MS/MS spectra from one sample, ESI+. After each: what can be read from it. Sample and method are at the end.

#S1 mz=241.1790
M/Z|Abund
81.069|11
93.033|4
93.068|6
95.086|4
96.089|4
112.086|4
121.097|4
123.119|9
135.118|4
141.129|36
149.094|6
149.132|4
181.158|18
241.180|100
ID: The ion is C14H25O3+. This scan alone may not settle the call. RT = 3.4 min

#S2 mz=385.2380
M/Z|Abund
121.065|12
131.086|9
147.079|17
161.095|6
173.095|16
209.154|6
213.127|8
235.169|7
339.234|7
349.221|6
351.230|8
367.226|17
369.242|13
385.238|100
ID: Ion formula probably C24H33O4+. RT = 3.2 min

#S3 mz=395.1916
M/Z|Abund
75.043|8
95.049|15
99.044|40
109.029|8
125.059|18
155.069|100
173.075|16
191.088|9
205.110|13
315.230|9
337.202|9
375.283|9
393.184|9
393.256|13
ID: Low-mass fragments fit 109.029 C6H5O2+, 99.044 C5H7O2+, 95.049 C6H7O+. Formula: undetermined. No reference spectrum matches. RT = 3.4 min

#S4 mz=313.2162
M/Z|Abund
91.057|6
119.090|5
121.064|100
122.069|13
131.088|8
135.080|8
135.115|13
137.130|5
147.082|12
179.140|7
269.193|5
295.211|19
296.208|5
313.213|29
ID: The ion is C21H29O2+. This scan alone may not settle the call. RT = 3.6 min

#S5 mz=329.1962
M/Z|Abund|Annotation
79.054|9|C6H7+
93.071|17|C7H9+
95.085|9|C7H11+
98.986|16|
99.044|4|C5H7O2+
107.086|32|C8H11+
121.100|12|
123.082|6|
149.133|100|C11H17+
150.136|8|
176.991|3|
212.129|6|
254.134|3|
327.168|3|
ID: C17H29O6+; most likely C17H28O6 as [M+H]+. No structure assigned. This scan alone may not settle the call. Estimated probability 0.72. RT = 3.4 min

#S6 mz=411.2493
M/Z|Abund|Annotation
75.044|3|C3H7O2+
95.050|4|C6H7O+
95.086|3|C7H11+
99.043|3|C5H7O2+
125.057|4|C5H10NaO2+
155.070|19|C8H11O3+
173.018|5|
180.039|2|
188.147|2|
215.175|2|
378.291|3|
405.163|3|
409.221|3|
411.248|100|precursor
ID: Ion formula probably C24H36NaO4+. This scan alone may not settle the call. Estimated probability 0.73. RT = 3.5 min

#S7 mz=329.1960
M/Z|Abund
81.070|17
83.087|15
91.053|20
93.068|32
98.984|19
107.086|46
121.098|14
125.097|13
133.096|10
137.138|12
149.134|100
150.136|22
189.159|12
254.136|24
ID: The ion is C17H29O6+. This scan alone may not settle the call. RT = 3.4 min

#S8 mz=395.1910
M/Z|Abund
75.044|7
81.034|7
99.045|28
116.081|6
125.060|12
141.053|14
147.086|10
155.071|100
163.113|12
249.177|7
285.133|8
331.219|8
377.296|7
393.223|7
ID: Low-mass fragments fit 155.071 C8H11O3+, 125.060 C7H9O2+, 81.034 C5H5O+, 75.044 C3H7O2+. Formula: undetermined. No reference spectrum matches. RT = 3.4 min

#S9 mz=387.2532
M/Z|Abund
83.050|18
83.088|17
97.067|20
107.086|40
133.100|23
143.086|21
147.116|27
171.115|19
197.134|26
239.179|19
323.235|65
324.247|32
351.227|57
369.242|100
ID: The ion is C24H35O4+. RT = 3.4 min

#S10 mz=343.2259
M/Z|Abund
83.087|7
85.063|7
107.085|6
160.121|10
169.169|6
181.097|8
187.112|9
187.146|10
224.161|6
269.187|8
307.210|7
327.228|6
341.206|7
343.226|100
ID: Ion formula probably C22H31O3+. RT = 3.6 min

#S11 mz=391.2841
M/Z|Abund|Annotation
93.069|14|C7H9+
107.085|13|C8H11+
145.101|16|C11H13+
149.132|37|C11H17+
161.135|14|
185.134|16|
199.148|13|C15H19+
309.257|53|C23H33+ (CH6O4 lost)
327.269|34|C23H35O+ (CH2O2 + H2O lost)
337.251|31|C24H33O+ (3 H2O lost)
355.264|100|C24H35O2+ (2 H2O lost)
356.264|25|
373.274|96|C24H37O3+ (H2O lost)
389.268|21|
ID: [M+H]+ of C24H38O4; best candidate, uncertain: 12-Ketolithocholic acid, CC(CCC(=O)O)C1CCC2C3CCC4CC(O)CCC4(C)C3CC(=O)C12C. Class: Steroids and steroid derivatives. Estimated probability 0.57. RT = 3.4 min.
Chance of each structure for C24H38O4 [M+H]+: 12-Ketolithocholic acid, CC(CCC(=O)O)C1CCC2C3CCC4CC(O)CCC4(C)C3CC(=O)C12C (57%); CC(CCC(=O)O)C1CCC2C3CCC4CCCCC4(C)C3C(=O)C(O)C12C (7%); 3beta-Hydroxy-11-oxo-5beta-cholan-24-oic Acid, CC(CCC(=O)O)C1CCC2C3CCC4CC(O)CCC4(C)C3C(=O)CC12C (4%); 3a,7k-chenodeoxy-cholic-acid, CC(CCC(=O)O)C1CCC2C3C(=O)CC4CC(O)CCC4(C)C3CCC12C (4%); 7beta-Hydroxy-12-oxo-5beta-cholan-24-oic Acid, CC(CCC(=O)O)C1CCC2C3C(O)CC4CCCCC4(C)C3CC(=O)C12C (4%); something else (24%)

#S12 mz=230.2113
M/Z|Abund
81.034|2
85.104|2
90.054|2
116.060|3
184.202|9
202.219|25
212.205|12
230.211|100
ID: The ion is C13H28NO2+. This scan alone may not settle the call. RT = 3.6 min

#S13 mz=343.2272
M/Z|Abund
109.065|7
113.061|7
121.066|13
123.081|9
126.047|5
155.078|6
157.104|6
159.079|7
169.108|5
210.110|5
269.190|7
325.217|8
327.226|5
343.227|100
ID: The ion is C22H31O3+. This scan alone may not settle the call. RT = 3.6 min

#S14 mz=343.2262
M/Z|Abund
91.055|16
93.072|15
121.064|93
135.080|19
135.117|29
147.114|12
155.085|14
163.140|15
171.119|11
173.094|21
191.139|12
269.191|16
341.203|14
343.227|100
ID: C22H31O3+; most likely C22H30O3 as [M+H]+. No structure assigned. RT = 3.6 min

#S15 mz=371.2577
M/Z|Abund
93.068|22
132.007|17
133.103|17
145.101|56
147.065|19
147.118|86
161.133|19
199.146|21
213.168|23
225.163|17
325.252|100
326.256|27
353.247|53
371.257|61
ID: The ion is C24H35O3+. This scan alone may not settle the call. RT = 3.5 min

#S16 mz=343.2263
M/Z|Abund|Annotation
81.070|7|C6H9+
121.065|100|C8H9O+
122.068|5|
135.081|7|
135.117|16|C10H15+
147.081|13|
161.096|9|C11H13O+
163.148|7|C12H19+
173.094|7|
269.188|27|
270.191|6|
297.218|10|
325.212|8|
343.225|13|precursor
ID: C22H31O3+; most likely C22H30O3 as [M+H]+. No structure assigned. This scan alone may not settle the call. Estimated probability 0.76. RT = 3.5 min.
Chance of each structure for C22H30O3 [M+H]+: CC(C=O)C1CCC2C3C(O)CC4=CC(=O)C=CC4(C)C3CCC12C (6%); CC(=O)COC1CCC2C3CCC4=CC(=O)C=CC4(C)C3CCC12C (5%); Endrisone, CC(=O)C1CCC2C3CC(C)C4=CC(=O)C=CC4(C)C3C(O)CC12C (4%); CC12C=CC(=O)C=C1CCC1C2CCC2(C)C(CCC(=O)O)CCC12 (3%); something else (82%)

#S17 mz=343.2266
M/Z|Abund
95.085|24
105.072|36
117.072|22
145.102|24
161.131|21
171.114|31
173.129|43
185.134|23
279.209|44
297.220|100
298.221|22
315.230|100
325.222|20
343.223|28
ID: The ion is C22H31O3+. RT = 3.2 min

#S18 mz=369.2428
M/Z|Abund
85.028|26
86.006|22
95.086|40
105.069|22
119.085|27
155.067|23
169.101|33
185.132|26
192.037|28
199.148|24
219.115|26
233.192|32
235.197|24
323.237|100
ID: Ion formula probably C24H33O3+. RT = 3.3 min

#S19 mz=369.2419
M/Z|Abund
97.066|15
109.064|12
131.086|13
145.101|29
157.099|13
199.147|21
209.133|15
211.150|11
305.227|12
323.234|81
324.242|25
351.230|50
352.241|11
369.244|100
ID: The ion is C24H33O3+. RT = 3.3 min

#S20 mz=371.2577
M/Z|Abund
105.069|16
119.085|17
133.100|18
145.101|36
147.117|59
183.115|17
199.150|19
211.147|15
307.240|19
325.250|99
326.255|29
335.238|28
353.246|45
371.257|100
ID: The ion is C24H35O3+. This scan alone may not settle the call. RT = 3.5 min

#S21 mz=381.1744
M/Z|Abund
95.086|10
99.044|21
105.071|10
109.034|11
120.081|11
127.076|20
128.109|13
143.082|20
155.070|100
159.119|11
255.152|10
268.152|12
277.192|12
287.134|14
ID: Low-mass fragments fit 120.081 C8H10N+, 99.044 C5H7O2+, 95.086 C7H11+. Formula: undetermined. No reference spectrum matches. RT = 3.4 min

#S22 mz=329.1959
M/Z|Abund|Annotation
79.056|14|
91.055|4|C7H7+
93.070|17|C7H9+
98.982|13|
99.081|6|C6H11O+
107.087|24|
117.076|4|
121.084|4|
121.100|6|C9H13+
133.101|6|C10H13+
135.115|6|
149.132|100|C11H17+
150.136|10|
293.252|4|
ID: C17H29O6+; most likely C17H28O6 as [M+H]+. No structure assigned. This scan alone may not settle the call. Estimated probability 0.88. RT = 3.4 min

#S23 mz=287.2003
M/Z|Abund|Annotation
79.054|3|C6H7+
97.065|62|C6H9O+
98.069|3|
109.065|63|C7H9O+
110.068|3|
123.080|6|C8H11O+
133.100|2|
159.117|3|C12H15+
161.128|3|
173.135|4|
185.133|4|C14H17+
211.148|6|C16H19+ (C3H8O2 lost)
229.161|4|
287.200|100|precursor
ID: [M+H]+ of C19H26O2; best candidate, uncertain: 4-Androstene-3,17-dione, CC12CCC3C(CCC4=CC(=O)CCC43C)C1CCC2=O. Class: Steroids and steroid derivatives. Estimated probability 0.59. RT = 3.3 min.
Chance of each structure for C19H26O2 [M+H]+: 4-Androstene-3,17-dione, CC12CCC3C(CCC4=CC(=O)CCC43C)C1CCC2=O (59%); CC1C(=O)CCC2C1CC1C2CCC2=CC(=O)CCC21C (4%); something else (37%)

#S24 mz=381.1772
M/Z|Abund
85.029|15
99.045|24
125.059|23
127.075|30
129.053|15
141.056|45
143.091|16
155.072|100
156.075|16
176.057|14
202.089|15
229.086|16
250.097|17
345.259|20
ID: Low-mass fragments fit 127.075 C7H11O2+, 85.029 C4H5O2+. Formula: undetermined. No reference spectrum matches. RT = 3.5 min

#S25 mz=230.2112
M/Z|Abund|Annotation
81.039|3|
155.061|3|
184.202|6|
202.216|42|C12H28NO+ (CO lost)
212.200|17|
230.211|100|precursor
ID: C13H28NO2+; most likely C13H27NO2 as [M+H]+. No structure assigned. This scan alone may not settle the call. Estimated probability 0.88. RT = 3.6 min

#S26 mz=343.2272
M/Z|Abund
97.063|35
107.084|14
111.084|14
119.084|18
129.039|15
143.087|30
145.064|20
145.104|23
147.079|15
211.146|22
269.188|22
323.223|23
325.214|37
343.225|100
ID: Ion formula probably C22H31O3+. RT = 3.4 min

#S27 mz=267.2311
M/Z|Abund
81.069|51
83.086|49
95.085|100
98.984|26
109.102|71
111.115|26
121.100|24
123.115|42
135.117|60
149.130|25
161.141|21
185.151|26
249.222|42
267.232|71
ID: Ion formula probably C17H31O2+. Another ion of the same compound would help confirm this. RT = 3.6 min

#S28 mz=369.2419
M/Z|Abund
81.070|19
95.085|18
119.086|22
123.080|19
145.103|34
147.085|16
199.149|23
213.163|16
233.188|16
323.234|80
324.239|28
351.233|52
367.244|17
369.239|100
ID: Low-mass fragments fit 123.080 C8H11O+, 95.085 C7H11+, 81.070 C6H9+. Formula: undetermined. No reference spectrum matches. RT = 3.3 min

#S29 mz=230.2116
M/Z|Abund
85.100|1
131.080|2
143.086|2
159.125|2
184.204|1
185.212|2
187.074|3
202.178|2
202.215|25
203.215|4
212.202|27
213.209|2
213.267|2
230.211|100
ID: The ion is C13H28NO2+. This scan alone may not settle the call. RT = 3.6 min

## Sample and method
Organism or sample type: Homo sapiens
Mass spectrometer: maXis
Study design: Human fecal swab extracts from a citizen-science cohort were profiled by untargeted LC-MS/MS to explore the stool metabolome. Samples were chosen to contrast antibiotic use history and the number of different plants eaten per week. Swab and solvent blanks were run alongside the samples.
Material: feces (swab extract)
Extract: 90% ethanol
Project: AMG 500 09202016
Tags: Fecal, American Gut, Vegetarian, Carnivore
